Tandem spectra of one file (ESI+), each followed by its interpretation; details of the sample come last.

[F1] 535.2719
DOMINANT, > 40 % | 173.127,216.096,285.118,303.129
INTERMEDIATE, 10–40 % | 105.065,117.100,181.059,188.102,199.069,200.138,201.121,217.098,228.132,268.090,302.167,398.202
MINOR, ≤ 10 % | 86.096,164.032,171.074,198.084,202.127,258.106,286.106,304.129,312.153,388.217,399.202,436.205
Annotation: Low-mass fragments fit 117.100 C5H13N2O+, 86.096 C5H12N+. Tentative formulas, best first: C26H39N4O8+, score 0.16. Retention time: 0.8 min.

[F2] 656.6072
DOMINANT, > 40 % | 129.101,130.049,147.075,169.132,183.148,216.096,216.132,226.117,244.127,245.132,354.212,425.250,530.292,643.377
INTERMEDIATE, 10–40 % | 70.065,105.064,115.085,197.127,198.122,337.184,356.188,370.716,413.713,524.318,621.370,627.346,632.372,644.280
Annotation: Low-mass fragments fit 130.049 C5H8NO3+, 115.085 C5H11N2O+, 105.064 C3H9N2O2+, 70.065 C4H8N+. Possible markers: 70.065 (proline immonium). Retention time: 3.1 min.

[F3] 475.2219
DOMINANT, > 40 % | 199.106 [C9H15N2O3+],227.101 [C10H15N2O4+]
INTERMEDIATE, 10–40 % | 70.065 [C4H8N+],150.057 [C5H12NO2S+],200.109,201.122 [C9H17N2O3+],228.104,249.125,326.170
MINOR, ≤ 10 % | 183.111 [C9H15N2O2+],229.116 [C10H17N2O4+],475.222 [C20H35N4O7S+ (precursor)]
Annotation: Likely formula C20H34N4O7S ([M+H]+, ion C20H35N4O7S+). Class: Polypeptides. A better scan would help confirm this. Retention time: 2.4 min.
Ranked candidates for C20H34N4O7S [M+H]+: CSCCC(NC(=O)C(NC(=O)C(CCC(=O)O)NC(=O)C1CCCN1)C(C)C)C(=O)O (in silico) 0.18; not listed 0.82

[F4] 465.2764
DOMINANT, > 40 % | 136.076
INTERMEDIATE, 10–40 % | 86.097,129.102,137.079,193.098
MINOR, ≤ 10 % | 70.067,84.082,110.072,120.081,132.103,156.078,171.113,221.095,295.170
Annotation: Low-mass fragments fit 120.081 C8H10N+. Retention time: 3.4 min.

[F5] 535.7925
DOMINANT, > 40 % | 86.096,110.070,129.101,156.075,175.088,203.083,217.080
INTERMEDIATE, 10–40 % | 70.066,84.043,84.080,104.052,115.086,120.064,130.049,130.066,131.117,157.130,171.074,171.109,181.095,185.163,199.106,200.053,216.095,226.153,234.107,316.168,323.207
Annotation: Low-mass fragments fit 130.049 C5H8NO3+, 120.064 C4H10NO3+, 115.086 C5H11N2O+, 86.096 C5H12N+, 84.080 C5H10N+, 84.043 C4H6NO+, 70.066 C4H8N+. Possible markers: 86.096 (leucine or isoleucine immonium), 84.080 (lysine or pipecolate immonium), 84.043 (glutamate or glutamine fragment). Retention time: 3.0 min.

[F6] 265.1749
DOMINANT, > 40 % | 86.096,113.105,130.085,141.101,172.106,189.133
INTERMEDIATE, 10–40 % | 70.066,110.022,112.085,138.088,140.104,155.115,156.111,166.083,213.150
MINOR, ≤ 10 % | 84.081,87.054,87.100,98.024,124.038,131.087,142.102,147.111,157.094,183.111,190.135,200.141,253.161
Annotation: Low-mass fragments fit 113.105 C6H13N2+, 87.054 C3H7N2O+, 86.096 C5H12N+, 84.081 C5H10N+. Possible markers: 86.096 (leucine or isoleucine immonium). Retention time: 2.7 min.

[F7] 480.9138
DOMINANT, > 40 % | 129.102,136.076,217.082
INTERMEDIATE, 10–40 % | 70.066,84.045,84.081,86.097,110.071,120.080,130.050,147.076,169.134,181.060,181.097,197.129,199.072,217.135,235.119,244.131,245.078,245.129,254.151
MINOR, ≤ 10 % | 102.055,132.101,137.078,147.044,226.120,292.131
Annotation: Low-mass fragments fit 120.080 C8H10N+, 102.055 C4H8NO2+, 86.097 C5H12N+, 84.081 C5H10N+. Possible markers: 86.097 (leucine or isoleucine immonium). Retention time: 3.2 min.

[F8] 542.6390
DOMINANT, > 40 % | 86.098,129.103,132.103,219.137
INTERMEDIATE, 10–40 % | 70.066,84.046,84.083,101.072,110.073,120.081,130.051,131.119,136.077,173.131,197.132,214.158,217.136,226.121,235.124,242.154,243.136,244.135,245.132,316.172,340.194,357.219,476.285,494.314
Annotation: Low-mass fragments fit 173.131 C13H17+. Retention time: 3.2 min.

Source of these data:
Sample origin: Mus musculus
Mass spectrometer: impact
Study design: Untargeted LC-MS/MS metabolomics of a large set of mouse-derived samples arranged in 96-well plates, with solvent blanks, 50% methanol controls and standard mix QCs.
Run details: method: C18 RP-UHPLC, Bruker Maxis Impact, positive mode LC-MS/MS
Tags: GNPS, Metabolomics, mus musculus
